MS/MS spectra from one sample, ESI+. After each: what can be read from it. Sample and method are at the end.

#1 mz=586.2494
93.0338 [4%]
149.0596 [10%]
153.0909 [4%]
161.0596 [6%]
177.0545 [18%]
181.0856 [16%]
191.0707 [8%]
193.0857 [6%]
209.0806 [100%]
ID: Tentatively Citrusin B, COc1cc(C(O)C(CO)Oc2c(OC)cc(C=CCO)cc2OC)ccc1OC1OC(CO)C(O)C(O)C1O or a related isomer (C27H36O13, [M+NH4]+). tR 249 s.
Candidates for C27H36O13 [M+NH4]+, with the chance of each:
Citrusin B, COc1cc(C(O)C(CO)Oc2c(OC)cc(C=CCO)cc2OC)ccc1OC1OC(CO)C(O)C(O)C1O (30%)
Guaiacylglycerol beta-sinapyl ether 7-O-glucoside, COc1cc(C(OC2OC(CO)C(O)C(O)C2O)C(CO)Oc2c(OC)cc(C=CCO)cc2OC)ccc1O (11%)
COc1cc(C(O)C(CO)Oc2c(OC)cc(C=CCOC3OC(CO)C(O)C(O)C3O)cc2OC)ccc1O (3%)
not listed (56%)
Peak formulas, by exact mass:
209.0806 = C11H13O4+
193.0857 = C11H13O3+
191.0707 = C11H11O3+
181.0856 = C10H13O3+
177.0545 = C10H9O3+
161.0596 = C10H9O2+
153.0909 = C9H13O2+
149.0596 = C9H9O2+

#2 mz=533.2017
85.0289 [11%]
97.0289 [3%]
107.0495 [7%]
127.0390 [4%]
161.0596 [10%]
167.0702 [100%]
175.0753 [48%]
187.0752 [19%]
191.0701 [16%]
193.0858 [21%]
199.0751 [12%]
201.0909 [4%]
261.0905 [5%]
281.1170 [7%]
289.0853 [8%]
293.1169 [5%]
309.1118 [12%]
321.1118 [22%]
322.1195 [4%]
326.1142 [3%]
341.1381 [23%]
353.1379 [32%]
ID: Tentatively COc1cc(C2Oc3c(OC)cc(C=CCO)cc3C2COC2OC(CO)C(O)C(O)C2O)cc(OC)c1O or a related isomer (C27H34O12, [M+H-H2O]+). tR 280 s.
Peak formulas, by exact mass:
353.1379 = C21H21O5+ (loss of C6H12O6)
341.1381 = C20H21O5+ (loss of C7H12O6)
321.1118 = C20H17O4+
309.1118 = C19H17O4+
293.1169 = C19H17O3+
289.0853 = C19H13O3+
281.1170 = C18H17O3+
261.0905 = C18H13O2+
199.0751 = C13H11O2+
193.0858 = C11H13O3+
191.0701 = C11H11O3+
187.0752 = C12H11O2+
175.0753 = C11H11O2+
167.0702 = C9H11O3+
161.0596 = C10H9O2+
127.0390 = C6H7O3+
107.0495 = C7H7O+
85.0289 = C4H5O2+

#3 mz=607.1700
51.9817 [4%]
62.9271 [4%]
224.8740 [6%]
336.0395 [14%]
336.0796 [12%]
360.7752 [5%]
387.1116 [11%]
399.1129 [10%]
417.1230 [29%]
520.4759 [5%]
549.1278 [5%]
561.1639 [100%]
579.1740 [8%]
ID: Losses from the precursor: CH2O2 to 561.1639. Formula candidates: C34H27N2O9+ 0.21. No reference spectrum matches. tR 276 s.

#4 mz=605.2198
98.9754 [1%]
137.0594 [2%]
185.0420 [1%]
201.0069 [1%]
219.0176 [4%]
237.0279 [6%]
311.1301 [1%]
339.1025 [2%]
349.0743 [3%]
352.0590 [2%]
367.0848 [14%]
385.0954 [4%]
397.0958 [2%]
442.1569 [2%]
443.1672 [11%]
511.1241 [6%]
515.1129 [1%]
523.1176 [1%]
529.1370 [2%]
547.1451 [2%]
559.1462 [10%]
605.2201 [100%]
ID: Tentatively 5,5'-Dimethoxylariciresinol 4-O-glucoside, COc1cc(CC2COC(c3cc(OC)c(OC4OC(CO)C(O)C(O)C4O)c(OC)c3)C2CO)cc(OC)c1O or a related isomer (C28H38O13, [M+Na]+). tR 264 s.
Candidates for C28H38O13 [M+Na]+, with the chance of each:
5,5'-Dimethoxylariciresinol 4-O-glucoside, COc1cc(CC2COC(c3cc(OC)c(OC4OC(CO)C(O)C(O)C4O)c(OC)c3)C2CO)cc(OC)c1O (14%)
Tortoside B (Manglieside E), COc1cc(C2OCC(Cc3cc(OC)c(OC4OC(CO)C(O)C(O)C4O)c(OC)c3)C2CO)cc(OC)c1O (7%)
not listed (79%)
Peak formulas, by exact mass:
605.2201 = C28H38NaO13+ precursor
547.1451 = C24H28NaO13+ (loss of C4H10)
443.1672 = C22H28NaO8+ (loss of C6H10O5)
397.0958 = C12H22NaO13+
385.0954 = C11H22NaO13+
367.0848 = C11H20NaO12+
349.0743 = C11H18NaO11+
185.0420 = C6H10NaO5+
137.0594 = C8H9O2+

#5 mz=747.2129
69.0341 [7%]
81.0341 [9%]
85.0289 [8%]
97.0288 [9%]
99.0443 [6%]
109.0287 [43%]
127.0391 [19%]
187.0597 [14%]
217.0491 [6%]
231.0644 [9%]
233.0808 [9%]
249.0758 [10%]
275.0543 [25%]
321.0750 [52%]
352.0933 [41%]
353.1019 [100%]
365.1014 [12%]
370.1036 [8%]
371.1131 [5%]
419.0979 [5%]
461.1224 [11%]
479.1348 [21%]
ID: Tentative composition C35H39O18+. tR 286 s.
Peak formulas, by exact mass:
479.1348 = C26H23O9+
461.1224 = C26H21O8+
419.0979 = C20H19O10+
371.1131 = C20H19O7+
365.1014 = C21H17O6+
353.1019 = C20H17O6+
352.0933 = C20H16O6+•
321.0750 = C19H13O5+
275.0543 = C14H11O6+
249.0758 = C13H13O5+
233.0808 = C13H13O4+
231.0644 = C13H11O4+
217.0491 = C12H9O4+
187.0597 = C8H11O5+
127.0391 = C6H7O3+
109.0287 = C6H5O2+
99.0443 = C5H7O2+
97.0288 = C5H5O2+
85.0289 = C4H5O2+
81.0341 = C5H5O+
69.0341 = C4H5O+

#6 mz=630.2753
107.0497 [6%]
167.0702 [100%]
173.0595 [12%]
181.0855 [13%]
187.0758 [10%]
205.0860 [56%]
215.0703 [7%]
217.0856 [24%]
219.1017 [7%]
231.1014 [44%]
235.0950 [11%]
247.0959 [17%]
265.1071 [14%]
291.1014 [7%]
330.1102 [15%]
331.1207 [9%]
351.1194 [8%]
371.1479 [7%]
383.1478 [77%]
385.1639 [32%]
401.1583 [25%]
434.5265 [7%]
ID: Tentatively COc1cc(C(OC)C2COC(c3cc(OC)c(O)c(OC)c3)C2COC2OC(CO)C(O)C(O)C2O)cc(OC)c1O or a related isomer (C29H40O14, [M+NH4]+). Likely class: Lignan glycosides. tR 272 s.
Candidates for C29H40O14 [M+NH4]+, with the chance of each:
COc1cc(C(OC)C2COC(c3cc(OC)c(O)c(OC)c3)C2COC2OC(CO)C(O)C(O)C2O)cc(OC)c1O (41%)
COc1cc(C2OCC(C(OC)c3cc(OC)c(OC4OC(CO)C(O)C(O)C4O)c(OC)c3)C2CO)cc(OC)c1O (in silico) (4%)
not listed (55%)
Peak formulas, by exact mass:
330.1102 = C18H18O6+•
291.1014 = C19H15O3+
265.1071 = C14H17O5+
247.0959 = C14H15O4+
231.1014 = C14H15O3+
219.1017 = C13H15O3+
217.0856 = C13H13O3+
215.0703 = C13H11O3+
205.0860 = C12H13O3+
187.0758 = C12H11O2+
181.0855 = C10H13O3+
173.0595 = C11H9O2+
167.0702 = C9H11O3+
107.0497 = C7H7O+

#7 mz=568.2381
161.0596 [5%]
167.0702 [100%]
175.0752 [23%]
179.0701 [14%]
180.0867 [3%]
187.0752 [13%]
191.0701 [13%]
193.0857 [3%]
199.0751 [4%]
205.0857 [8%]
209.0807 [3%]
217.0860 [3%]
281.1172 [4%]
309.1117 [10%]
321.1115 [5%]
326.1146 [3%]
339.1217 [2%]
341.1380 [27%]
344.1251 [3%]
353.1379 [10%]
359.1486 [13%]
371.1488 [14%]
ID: Tentatively Scorzonoside, COc1cc(C2Oc3c(OC)cc(C=CCO)cc3C2CO)cc(OC)c1OC1OC(CO)C(O)C(O)C1O or a related isomer (C27H34O12, [M+NH4]+). tR 265 s.
Candidates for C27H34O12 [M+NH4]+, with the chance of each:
Scorzonoside, COc1cc(C2Oc3c(OC)cc(C=CCO)cc3C2CO)cc(OC)c1OC1OC(CO)C(O)C(O)C1O (13%)
COc1cc(C2Oc3c(OC)cc(C=CCO)cc3C2COC2OC(CO)C(O)C(O)C2O)cc(OC)c1O (4%)
not listed (83%)
Peak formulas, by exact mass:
371.1488 = C21H23O6+ (loss of C6H15NO6)
359.1486 = C20H23O6+
341.1380 = C20H21O5+
309.1117 = C19H17O4+
281.1172 = C18H17O3+
205.0857 = C12H13O3+
191.0701 = C11H11O3+
187.0752 = C12H11O2+
179.0701 = C10H11O3+
175.0752 = C11H11O2+
167.0702 = C9H11O3+
161.0596 = C10H9O2+

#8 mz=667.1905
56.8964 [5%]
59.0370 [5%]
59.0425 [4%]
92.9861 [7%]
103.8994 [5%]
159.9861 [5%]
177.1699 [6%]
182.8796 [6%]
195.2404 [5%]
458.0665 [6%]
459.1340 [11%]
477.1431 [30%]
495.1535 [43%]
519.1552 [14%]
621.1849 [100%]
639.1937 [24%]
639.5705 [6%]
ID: Tentative composition C30H35O17+. Another ion of the same compound would help confirm this. tR 252 s.
Peak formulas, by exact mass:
639.1937 = C29H35O16+ (loss of CO)
621.1849 = C29H33O15+ (loss of CH2O2)
459.1340 = C16H27O15+

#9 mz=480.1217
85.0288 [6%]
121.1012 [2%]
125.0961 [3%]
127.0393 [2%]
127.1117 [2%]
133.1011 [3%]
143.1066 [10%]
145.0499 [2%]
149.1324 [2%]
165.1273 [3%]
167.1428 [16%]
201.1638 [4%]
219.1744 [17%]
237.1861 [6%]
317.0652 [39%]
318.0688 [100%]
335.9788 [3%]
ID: Losses from the precursor: C6H10O5 to 318.0688. Small ions: 85.0288 C4H5O2+. Formula: undetermined. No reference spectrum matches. tR 277 s.

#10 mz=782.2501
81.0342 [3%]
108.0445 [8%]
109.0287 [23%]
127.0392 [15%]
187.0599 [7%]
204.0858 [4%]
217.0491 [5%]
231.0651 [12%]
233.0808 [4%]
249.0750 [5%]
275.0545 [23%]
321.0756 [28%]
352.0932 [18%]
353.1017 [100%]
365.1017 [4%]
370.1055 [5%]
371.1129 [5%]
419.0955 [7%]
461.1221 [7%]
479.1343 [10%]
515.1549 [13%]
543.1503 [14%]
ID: Small ions: 127.0392 C6H7O3+, 109.0287 C6H5O2+, 108.0445 C6H6NO+. Formula: undetermined. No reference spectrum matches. tR 286 s.

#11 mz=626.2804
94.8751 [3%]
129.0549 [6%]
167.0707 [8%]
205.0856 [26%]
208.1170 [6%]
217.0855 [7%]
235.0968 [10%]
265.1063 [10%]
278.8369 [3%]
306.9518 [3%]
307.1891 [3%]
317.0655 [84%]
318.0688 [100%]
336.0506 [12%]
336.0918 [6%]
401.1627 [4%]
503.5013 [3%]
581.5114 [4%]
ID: Tentative composition C30H44NO13+. tR 278 s.
Candidates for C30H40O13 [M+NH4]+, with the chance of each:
COc1cc(C2OCC3(C)C(c4cc(OC)c(OC5OC(CO)C(O)C(O)C5O)c(OC)c4)OCC23C)cc(OC)c1O (11%)
not listed (89%)
Peak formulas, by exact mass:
336.0918 = C12H18NO10+
336.0506 = C18H10NO6+
317.0655 = C16H13O7+
265.1063 = C14H17O5+
235.0968 = C13H15O4+
217.0855 = C13H13O3+
205.0856 = C12H13O3+
167.0707 = C9H11O3+
129.0549 = C6H9O3+

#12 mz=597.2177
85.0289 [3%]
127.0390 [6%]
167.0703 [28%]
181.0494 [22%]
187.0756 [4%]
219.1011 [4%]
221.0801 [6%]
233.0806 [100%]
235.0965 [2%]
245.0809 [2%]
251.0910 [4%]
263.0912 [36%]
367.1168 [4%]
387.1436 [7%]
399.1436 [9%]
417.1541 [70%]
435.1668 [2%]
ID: Tentatively COc1cc(C(=O)C2COC(c3cc(OC)c(OC4OC(CO)C(O)C(O)C4O)c(OC)c3)C2CO)cc(OC)c1O or a related isomer (C28H36O14, [M+H]+). Likely class: Lignan glycosides. tR 277 s.
Peak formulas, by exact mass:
417.1541 = C22H25O8+ (loss of C6H12O6)
399.1436 = C22H23O7+ (loss of C6H14O7)
387.1436 = C21H23O7+
263.0912 = C14H15O5+
233.0806 = C13H13O4+
221.0801 = C12H13O4+
219.1011 = C13H15O3+
181.0494 = C9H9O4+
167.0703 = C9H11O3+
127.0390 = C6H7O3+

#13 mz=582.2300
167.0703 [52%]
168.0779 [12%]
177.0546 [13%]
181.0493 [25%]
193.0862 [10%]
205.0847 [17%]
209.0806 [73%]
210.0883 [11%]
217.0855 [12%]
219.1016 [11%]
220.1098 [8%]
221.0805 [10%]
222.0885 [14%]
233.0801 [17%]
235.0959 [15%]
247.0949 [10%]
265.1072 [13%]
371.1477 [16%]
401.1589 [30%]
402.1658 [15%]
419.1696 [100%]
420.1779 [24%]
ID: Losses from the precursor: C6H10O5 to 420.1779, C6H12O6 to 402.1658. Formula candidates: C26H36N3O12+ 0.15. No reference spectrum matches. tR 270 s.

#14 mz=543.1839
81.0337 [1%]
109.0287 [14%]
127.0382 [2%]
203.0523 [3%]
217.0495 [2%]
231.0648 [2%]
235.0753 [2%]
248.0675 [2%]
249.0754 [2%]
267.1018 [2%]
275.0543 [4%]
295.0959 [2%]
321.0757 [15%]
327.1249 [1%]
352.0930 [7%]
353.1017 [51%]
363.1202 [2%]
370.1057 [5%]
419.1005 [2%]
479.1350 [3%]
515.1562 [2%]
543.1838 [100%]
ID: Likely formula C26H32O11 ([M+Na]+, ion C26H32NaO11+). This scan alone may not settle the call. tR 285 s.
Candidates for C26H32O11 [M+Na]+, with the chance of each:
Matairesinoside, COc1cc(CC2COC(=O)C2Cc2ccc(OC3OC(CO)C(O)C(O)C3O)c(OC)c2)ccc1O (18%)
COc1cc(C2Oc3c(OC)cc(C=CCOC4OC(CO)C(O)C(O)C4O)cc3C2CO)ccc1O (4%)
Styraxlignolide d, COc1cc(CC2C(=O)OCC2Cc2ccc(OC3OC(CO)C(O)C(O)C3O)c(OC)c2)ccc1O (3%)
not listed (75%)
Peak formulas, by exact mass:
543.1838 = C26H32NaO11+ precursor
370.1057 = C20H18O7+•
352.0930 = C18H17NaO6+•
249.0754 = C13H13O5+
231.0648 = C13H11O4+
217.0495 = C12H9O4+
203.0523 = C6H12NaO6+
109.0287 = C6H5O2+

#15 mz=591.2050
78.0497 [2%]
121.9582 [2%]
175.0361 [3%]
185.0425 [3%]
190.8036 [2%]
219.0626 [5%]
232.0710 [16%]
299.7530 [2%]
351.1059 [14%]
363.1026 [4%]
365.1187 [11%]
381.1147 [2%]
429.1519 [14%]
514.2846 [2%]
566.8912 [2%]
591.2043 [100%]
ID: Tentatively Citrusin B, COc1cc(C(O)C(CO)Oc2c(OC)cc(C=CCO)cc2OC)ccc1OC1OC(CO)C(O)C(O)C1O or a related isomer (C27H36O13, [M+Na]+). Likely class: Lignan glycosides. tR 247 s.
Candidates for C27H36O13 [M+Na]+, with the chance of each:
Citrusin B, COc1cc(C(O)C(CO)Oc2c(OC)cc(C=CCO)cc2OC)ccc1OC1OC(CO)C(O)C(O)C1O (60%)
not listed (40%)
Peak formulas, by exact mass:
591.2043 = C27H36NaO13+ precursor
429.1519 = C21H26NaO8+ (loss of C6H10O5)
381.1147 = C16H22NaO9+
351.1059 = C15H20NaO8+
232.0710 = C11H13NaO4+•
219.0626 = C10H12NaO4+
185.0425 = C6H10NaO5+
175.0361 = C8H8NaO3+

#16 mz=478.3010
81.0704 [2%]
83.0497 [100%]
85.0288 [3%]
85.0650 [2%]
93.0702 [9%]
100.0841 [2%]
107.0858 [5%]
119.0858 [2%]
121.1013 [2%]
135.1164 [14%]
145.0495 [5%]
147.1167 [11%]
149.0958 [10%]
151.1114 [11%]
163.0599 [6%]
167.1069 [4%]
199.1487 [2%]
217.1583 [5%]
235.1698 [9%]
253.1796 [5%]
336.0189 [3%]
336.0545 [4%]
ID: Likely formula C23H40O9 ([M+NH4]+, ion C23H44NO9+). This scan alone may not settle the call. tR 253 s.
Peak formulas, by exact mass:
253.1796 = C15H25O3+
235.1698 = C15H23O2+
217.1583 = C15H21O+
167.1069 = C10H15O2+
163.0599 = C6H11O5+
151.1114 = C10H15O+
149.0958 = C10H13O+
147.1167 = C11H15+
145.0495 = C6H9O4+
135.1164 = C10H15+
107.0858 = C8H11+
93.0702 = C7H9+
83.0497 = C5H7O+

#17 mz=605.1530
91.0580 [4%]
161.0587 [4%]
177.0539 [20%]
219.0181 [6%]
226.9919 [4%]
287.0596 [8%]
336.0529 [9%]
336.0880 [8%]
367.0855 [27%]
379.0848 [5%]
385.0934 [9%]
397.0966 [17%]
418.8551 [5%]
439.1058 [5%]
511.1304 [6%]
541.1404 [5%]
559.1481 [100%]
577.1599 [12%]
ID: Losses from the precursor: CO to 577.1599, CH2O2 to 559.1481. Formula: undetermined. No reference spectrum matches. tR 284 s.

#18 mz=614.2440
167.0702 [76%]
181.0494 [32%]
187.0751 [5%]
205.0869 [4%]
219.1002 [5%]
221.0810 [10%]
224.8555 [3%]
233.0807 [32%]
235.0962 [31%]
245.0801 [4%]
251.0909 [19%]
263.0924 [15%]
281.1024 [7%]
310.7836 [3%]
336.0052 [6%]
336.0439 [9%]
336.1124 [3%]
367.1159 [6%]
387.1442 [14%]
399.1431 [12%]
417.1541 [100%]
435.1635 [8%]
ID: Tentatively COc1cc(C(=O)C2COC(c3cc(OC)c(OC4OC(CO)C(O)C(O)C4O)c(OC)c3)C2CO)cc(OC)c1O or a related isomer (C28H36O14, [M+NH4]+). tR 260 s.
Peak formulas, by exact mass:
435.1635 = C22H27O9+ (loss of C6H13NO5)
417.1541 = C22H25O8+ (loss of C6H15NO6)
387.1442 = C21H23O7+
281.1024 = C14H17O6+
263.0924 = C14H15O5+
251.0909 = C13H15O5+
245.0801 = C14H13O4+
235.0962 = C13H15O4+
233.0807 = C13H13O4+
221.0810 = C12H13O4+
187.0751 = C12H11O2+
181.0494 = C9H9O4+
167.0702 = C9H11O3+

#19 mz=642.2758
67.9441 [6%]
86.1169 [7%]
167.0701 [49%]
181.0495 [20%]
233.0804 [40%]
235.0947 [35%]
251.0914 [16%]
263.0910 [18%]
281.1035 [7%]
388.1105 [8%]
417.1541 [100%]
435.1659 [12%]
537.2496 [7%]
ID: Likely formula C30H40O14 ([M+NH4]+, ion C30H44NO14+). This scan alone may not settle the call. tR 260 s.
Peak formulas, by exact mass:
435.1659 = C22H27O9+
417.1541 = C22H25O8+
388.1105 = C12H22NO13+
281.1035 = C14H17O6+
263.0910 = C14H15O5+
251.0914 = C13H15O5+
233.0804 = C13H13O4+
181.0495 = C9H9O4+
167.0701 = C9H11O3+

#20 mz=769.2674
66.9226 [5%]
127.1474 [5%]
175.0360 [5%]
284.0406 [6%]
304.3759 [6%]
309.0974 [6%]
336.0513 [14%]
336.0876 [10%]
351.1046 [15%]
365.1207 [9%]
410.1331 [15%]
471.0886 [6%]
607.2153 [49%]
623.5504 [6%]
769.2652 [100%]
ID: Tentatively COc1cc(C2OC(c3cc(OC)c(OC(CO)C(O)c4ccc(OC5OC(CO)C(O)C(O)C5O)c(OC)c4)c(OC)c3)C3COCC23)ccc1O or a related isomer (C37H46O16, [M+Na]+). This scan alone may not settle the call. tR 283 s.
Peak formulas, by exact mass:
769.2652 = C37H46NaO16+ precursor
607.2153 = C31H36NaO11+ (loss of C6H10O5)
471.0886 = C21H20NaO11+
410.1331 = C21H23NaO7+•
365.1207 = C16H22NaO8+
351.1046 = C15H20NaO8+
309.0974 = C15H17O7+
175.0360 = C8H8NaO3+
127.1474 = C9H19+

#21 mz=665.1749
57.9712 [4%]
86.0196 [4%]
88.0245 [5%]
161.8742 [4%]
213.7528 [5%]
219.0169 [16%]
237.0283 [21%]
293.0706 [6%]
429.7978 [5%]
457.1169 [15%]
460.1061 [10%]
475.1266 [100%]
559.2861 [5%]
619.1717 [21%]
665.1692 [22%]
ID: Losses from the precursor: CH2O2 to 619.1717. Formula candidates: C30H34ClN2O13+ 0.10. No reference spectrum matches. tR 280 s.

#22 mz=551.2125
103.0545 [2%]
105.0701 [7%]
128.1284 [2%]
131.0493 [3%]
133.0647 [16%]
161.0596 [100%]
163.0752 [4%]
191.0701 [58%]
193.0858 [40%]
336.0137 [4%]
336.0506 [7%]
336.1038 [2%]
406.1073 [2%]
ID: Likely formula C27H34O12 ([M+H]+, ion C27H35O12+). tR 248 s.
Peak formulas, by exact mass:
193.0858 = C11H13O3+
191.0701 = C11H11O3+
161.0596 = C10H9O2+
133.0647 = C9H9O+
105.0701 = C8H9+

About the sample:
Organism: Lithospermum caroliniense
Acquired on: Orbitrap Fusion
Material: stem
Setting: botanical garden, adult live plants
Title: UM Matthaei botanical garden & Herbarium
